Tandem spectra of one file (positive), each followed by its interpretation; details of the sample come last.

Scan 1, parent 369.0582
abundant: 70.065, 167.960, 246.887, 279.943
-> Likely inorganic or metal-containing ion. (p = 0.65). Collision energy 27.5.

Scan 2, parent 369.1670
abundant: 351.156 [C20H24NaO4+ (loss of H2O)]
less abundant: 352.160, 369.166 [C20H26NaO5+ precursor]
-> Tentative composition C20H26NaO5+. (p = 0.51). Collision energy 27.5.
Ranked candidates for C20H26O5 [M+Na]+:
  C=C1C(=O)C23C(O)C1CCC2C12C=CCC(C)(C)C1C(O)C3(O)OC2 15%
  something else 85%

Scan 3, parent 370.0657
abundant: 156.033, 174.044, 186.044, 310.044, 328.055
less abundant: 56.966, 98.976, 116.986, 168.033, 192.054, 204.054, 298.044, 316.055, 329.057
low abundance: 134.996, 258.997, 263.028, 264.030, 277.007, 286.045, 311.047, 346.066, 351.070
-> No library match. No confident formula. Neutral losses: C2H2O to 328.055, C2H4O2 to 310.044. Collision energy 27.5.
